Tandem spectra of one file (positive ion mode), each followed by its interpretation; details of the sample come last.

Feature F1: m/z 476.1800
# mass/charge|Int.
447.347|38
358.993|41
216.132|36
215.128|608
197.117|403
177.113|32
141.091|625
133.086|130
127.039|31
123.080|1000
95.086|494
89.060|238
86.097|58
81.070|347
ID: Fragments with one fitting formula: 141.091 C8H13O2+, 123.080 C8H11O+, 95.086 C7H11+, 89.060 C4H9O2+, 86.097 C5H12N+, 81.070 C6H9+. Often a marker: 89.060 (polyethylene glycol unit); isomers are possible. Formula: undetermined. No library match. It comes off at 65 s.

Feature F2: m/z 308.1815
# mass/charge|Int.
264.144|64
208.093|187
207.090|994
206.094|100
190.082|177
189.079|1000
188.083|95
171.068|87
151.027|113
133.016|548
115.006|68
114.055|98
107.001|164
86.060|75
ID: Fragments with one fitting formula: 114.055 C5H8NO2+, 86.060 C4H8NO+. Formula: undetermined. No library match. It comes off at 66 s.

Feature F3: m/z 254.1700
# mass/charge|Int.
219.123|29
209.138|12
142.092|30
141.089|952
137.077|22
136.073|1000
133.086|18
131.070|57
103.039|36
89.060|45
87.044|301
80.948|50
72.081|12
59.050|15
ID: Formula: undetermined. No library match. It comes off at 65 s.

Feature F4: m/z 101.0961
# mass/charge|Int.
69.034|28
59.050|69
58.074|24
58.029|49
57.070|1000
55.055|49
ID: Ion C6H13O+, likely [M+H]+ of C6H12O; structure open. Class: Organooxygen compounds. It comes off at 64 s.
Peaks: 59.050 C3H7O+ (loss of C3H6); 57.070 C4H9+ (loss of C2H4O); 55.055 C4H7+ (loss of C2H6O)
Candidates, with the chance of each: n-Butyl vinyl ether, C=COCCCC as [M+H]+ 0.09; 2-Butoxyethanol, CCCCOCCO as [M+H-H2O]+ 0.04; 1-ethenoxy-2-methylpropane, C=COCC(C)C as [M+H]+ 0.04; 3-methylpentanal, CCC(C)CC=O as [M+H]+ 0.03; 3,3-Dimethylbutyraldehyde, CC(C)(C)CC=O as [M+H]+ 0.03; something else 0.77

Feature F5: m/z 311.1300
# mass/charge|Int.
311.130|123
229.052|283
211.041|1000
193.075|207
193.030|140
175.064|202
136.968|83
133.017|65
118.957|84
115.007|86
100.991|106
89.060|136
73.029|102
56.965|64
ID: Probably not a sample metabolite as such: calcium adduct ion, CaC12H28O4Cl+. It comes off at 64 s.

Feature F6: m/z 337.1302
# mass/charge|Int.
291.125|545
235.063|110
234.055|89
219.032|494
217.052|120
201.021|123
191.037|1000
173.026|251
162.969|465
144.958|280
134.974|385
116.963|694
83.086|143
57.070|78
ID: Probably not a sample metabolite as such: iron adduct ion, FeC13H29O6+. It comes off at 64 s.

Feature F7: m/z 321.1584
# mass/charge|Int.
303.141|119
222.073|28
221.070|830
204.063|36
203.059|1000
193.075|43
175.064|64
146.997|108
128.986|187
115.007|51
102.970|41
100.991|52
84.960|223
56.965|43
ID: Probably not a sample metabolite as such: calcium adduct ion, CaC13H29O6+. It comes off at 66 s.

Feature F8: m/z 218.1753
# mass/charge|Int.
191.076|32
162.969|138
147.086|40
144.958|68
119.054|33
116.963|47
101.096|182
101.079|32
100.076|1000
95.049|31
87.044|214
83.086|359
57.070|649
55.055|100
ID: Ion C11H24NO3+, likely [M+H]+ of C11H23NO3; structure open. It comes off at 64 s.
Peaks: 101.096 C6H13O+; 100.076 C5H10NO+; 87.044 C4H7O2+; 83.086 C6H11+; 57.070 C4H9+; 55.055 C4H7+

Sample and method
Source given for the study: environmental samples
Mass spectrometer: Q Exactive
Preparation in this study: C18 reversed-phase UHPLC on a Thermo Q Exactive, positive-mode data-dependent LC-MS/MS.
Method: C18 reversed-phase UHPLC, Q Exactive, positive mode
Data set: EMP 500 Metabolomics
